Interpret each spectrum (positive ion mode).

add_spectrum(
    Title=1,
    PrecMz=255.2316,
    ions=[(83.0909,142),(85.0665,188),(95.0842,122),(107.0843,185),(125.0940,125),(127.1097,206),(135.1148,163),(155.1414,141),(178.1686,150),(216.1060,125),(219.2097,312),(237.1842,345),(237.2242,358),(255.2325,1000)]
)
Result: Best ion formula, uncertain: C16H31O2+. RT = 290 s

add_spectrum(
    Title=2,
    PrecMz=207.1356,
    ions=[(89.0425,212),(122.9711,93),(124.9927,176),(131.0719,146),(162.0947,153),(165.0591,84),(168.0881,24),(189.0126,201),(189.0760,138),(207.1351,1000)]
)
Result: Composition C11H20NaO2+; not identified further. Another ion of the same compound would help confirm this. RT = 290 s

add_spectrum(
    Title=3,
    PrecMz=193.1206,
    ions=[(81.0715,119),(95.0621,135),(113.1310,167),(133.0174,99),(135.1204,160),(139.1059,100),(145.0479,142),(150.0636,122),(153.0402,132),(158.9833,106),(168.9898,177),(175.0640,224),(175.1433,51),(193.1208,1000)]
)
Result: Small ions: 113.1310 C8H17+, 81.0715 C6H9+. No formula scored well. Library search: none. RT = 290 s

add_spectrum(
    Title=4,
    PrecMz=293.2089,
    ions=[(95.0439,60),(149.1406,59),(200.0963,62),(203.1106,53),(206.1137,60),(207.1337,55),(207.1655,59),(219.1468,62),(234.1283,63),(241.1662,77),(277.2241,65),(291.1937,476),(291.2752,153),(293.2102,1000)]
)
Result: Composition C16H30NaO3+; not identified further. Another ion of the same compound would help confirm this. RT = 291 s

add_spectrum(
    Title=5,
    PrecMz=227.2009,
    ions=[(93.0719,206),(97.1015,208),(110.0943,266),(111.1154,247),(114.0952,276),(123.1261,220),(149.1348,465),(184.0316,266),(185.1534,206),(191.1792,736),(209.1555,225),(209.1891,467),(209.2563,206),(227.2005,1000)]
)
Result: Likely formula C14H26O2 ([M+H]+, ion C14H27O2+). RT = 292 s

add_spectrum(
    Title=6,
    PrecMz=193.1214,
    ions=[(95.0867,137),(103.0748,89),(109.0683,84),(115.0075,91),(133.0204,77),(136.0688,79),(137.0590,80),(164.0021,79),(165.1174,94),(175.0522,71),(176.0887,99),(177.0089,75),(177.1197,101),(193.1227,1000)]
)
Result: Neutral losses: C4H8 to 137.0590. Small ions: 95.0867 C7H11+. No formula scored well. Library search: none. RT = 292 s

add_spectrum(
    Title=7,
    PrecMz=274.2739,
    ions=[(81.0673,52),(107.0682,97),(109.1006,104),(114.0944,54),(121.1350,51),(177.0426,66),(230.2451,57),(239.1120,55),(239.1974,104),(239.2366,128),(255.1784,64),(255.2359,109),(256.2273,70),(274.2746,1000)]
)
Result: Best ion formula, uncertain: C16H36NO2+. RT = 292 s

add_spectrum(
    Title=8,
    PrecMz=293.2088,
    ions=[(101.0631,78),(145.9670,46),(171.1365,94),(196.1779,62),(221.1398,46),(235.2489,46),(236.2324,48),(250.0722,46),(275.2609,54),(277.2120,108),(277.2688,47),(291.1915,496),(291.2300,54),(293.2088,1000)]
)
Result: Composition C16H30NaO3+; not identified further. Another ion of the same compound would help confirm this. RT = 293 s

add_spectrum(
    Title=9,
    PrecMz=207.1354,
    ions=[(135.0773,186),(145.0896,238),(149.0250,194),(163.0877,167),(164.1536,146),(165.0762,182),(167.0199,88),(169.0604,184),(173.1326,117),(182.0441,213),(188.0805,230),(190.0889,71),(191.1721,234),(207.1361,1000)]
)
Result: Composition C11H20NaO2+; not identified further. Another ion of the same compound would help confirm this. RT = 294 s

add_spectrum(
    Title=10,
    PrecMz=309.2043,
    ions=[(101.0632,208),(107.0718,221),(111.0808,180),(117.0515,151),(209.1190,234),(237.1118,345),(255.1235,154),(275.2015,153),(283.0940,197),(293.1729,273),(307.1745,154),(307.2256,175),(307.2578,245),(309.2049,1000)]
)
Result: Best ion formula, uncertain: C18H29O4+. The call may need more than this one scan. RT = 295 s

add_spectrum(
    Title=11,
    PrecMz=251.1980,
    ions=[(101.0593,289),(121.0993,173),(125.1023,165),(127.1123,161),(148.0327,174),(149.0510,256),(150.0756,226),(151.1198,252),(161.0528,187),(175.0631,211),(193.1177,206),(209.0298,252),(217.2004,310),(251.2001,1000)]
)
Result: No formula scored well. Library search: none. RT = 296 s

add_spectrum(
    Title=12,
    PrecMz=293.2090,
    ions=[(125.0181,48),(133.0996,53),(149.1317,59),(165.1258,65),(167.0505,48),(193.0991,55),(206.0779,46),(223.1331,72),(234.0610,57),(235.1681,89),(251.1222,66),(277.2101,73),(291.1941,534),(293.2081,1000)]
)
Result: Candidate ion formulas, none certain: C18H29O3+ (score 0.56, explains 47%). If C18H29O3+: fragment formulas: 235.1681 C15H23O2+, 223.1331 C13H19O3+, 165.1258 C11H17O+, 149.1317 C11H17+, 133.0996 C10H13+. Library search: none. RT = 296 s

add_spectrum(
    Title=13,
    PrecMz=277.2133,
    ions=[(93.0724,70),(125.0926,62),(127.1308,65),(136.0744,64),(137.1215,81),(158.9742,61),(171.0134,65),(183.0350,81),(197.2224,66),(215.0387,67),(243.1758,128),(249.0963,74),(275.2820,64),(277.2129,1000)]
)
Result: Composition C16H30NaO2+; not identified further. Another ion of the same compound would help confirm this. RT = 297 s

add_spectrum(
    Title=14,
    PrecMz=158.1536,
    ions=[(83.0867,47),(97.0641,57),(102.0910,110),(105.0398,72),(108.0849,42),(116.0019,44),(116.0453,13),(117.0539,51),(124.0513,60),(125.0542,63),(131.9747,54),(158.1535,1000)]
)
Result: Best ion formula, uncertain: C9H20NO+. RT = 297 s

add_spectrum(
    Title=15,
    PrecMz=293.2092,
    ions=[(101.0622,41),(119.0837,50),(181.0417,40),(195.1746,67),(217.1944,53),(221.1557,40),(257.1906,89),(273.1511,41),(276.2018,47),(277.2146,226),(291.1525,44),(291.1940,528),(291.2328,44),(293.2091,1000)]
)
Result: Candidate ion formulas, none certain: C18H29O3+ (score 0.26, explains 59%). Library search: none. RT = 298 s

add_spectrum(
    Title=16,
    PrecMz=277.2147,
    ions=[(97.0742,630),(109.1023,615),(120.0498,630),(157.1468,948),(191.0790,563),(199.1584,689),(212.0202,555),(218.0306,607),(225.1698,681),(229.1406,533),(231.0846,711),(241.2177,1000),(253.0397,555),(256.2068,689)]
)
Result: Small ions: 109.1023 C8H13+. No formula scored well. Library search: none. RT = 298 s

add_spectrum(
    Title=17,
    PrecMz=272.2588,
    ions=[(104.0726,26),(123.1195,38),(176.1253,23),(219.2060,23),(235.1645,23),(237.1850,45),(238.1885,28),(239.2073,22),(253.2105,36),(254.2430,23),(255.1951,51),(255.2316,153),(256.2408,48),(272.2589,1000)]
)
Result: Composition C16H34NO2+; not identified further. RT = 299 s

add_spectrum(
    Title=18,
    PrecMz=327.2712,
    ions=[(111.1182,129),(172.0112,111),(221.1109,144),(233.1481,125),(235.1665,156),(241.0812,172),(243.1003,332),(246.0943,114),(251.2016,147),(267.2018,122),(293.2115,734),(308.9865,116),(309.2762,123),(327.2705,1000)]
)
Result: Small ions: 111.1182 C8H15+. No formula scored well. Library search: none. RT = 299 s

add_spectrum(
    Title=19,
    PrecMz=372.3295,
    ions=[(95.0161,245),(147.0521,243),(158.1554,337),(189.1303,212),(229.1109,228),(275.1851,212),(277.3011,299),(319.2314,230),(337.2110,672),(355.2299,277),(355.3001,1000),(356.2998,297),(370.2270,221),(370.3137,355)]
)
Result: Neutral losses: NH3 to 355.3001. No formula scored well. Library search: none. RT = 299 s

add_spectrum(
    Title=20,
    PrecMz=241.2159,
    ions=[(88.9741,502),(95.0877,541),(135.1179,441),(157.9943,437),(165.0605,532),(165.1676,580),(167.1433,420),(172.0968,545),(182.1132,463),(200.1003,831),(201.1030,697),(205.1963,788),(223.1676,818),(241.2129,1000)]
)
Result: Neutral losses: 2 H2O to 205.1963. No formula scored well. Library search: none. RT = 300 s

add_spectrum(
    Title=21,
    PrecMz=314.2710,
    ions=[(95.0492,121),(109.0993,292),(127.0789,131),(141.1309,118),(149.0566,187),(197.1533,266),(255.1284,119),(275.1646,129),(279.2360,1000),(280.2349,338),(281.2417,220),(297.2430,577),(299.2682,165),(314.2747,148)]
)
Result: Best ion formula, uncertain: C18H36NO3+. A better scan would help confirm this. RT = 300 s

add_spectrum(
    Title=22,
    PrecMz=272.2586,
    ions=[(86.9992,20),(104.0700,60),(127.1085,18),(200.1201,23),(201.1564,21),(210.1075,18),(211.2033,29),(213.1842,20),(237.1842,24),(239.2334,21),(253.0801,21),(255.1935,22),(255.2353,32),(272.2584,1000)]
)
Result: Best ion formula, uncertain: C16H34NO2+. RT = 300 s

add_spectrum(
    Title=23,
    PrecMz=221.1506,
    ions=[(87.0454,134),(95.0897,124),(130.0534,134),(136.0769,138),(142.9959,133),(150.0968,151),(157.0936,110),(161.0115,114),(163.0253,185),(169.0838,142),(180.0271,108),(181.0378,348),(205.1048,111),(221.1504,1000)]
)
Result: Composition C12H22NaO2+; not identified further. Another ion of the same compound would help confirm this. Much of the strong signal is not assigned to this ion. RT = 300 s

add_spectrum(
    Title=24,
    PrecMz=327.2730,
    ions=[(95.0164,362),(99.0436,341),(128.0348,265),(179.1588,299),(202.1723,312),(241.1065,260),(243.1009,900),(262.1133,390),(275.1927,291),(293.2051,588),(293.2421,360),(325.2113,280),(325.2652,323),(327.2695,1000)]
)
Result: No formula scored well. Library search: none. RT = 301 s

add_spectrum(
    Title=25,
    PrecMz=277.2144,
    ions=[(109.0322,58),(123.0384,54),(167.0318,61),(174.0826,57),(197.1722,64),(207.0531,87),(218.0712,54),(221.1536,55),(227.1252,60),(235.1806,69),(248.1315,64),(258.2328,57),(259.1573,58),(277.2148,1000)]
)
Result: Best ion formula, uncertain: C16H30NaO2+. Another ion of the same compound would help confirm this. RT = 302 s

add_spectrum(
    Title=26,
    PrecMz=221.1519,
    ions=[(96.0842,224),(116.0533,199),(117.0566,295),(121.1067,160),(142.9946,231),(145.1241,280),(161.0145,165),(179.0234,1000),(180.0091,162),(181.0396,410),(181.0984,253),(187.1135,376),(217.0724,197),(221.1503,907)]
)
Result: Composition C12H22NaO2+; not identified further. Another ion of the same compound would help confirm this. Much of the strong signal is not assigned to this ion. RT = 302 s

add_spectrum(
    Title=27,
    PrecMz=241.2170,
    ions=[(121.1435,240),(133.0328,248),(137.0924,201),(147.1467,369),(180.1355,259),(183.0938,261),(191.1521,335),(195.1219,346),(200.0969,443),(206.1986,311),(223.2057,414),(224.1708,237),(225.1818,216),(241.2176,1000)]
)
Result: Best ion formula, uncertain: C15H29O2+. Much of the strong signal is not assigned to this ion. RT = 302 s

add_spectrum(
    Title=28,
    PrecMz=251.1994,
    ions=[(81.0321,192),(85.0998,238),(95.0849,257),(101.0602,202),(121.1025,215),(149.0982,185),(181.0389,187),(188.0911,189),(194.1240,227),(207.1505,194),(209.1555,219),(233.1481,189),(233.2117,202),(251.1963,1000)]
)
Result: Small ions: 121.1025 C9H13+, 85.0998 C6H13+. No formula scored well. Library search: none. RT = 303 s

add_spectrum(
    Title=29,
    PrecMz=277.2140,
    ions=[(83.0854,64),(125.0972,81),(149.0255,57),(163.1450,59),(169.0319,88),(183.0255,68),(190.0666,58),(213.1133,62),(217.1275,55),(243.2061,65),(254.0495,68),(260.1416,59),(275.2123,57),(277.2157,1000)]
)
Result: Best ion formula, uncertain: C16H30NaO2+. Another ion of the same compound would help confirm this. RT = 303 s

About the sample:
MS platform: maXis
Sample: run type: blank; method: C18 reverse phase, ESI positive, maXis
Data set: Shiseido skin samples
Tags: skin, beauty products
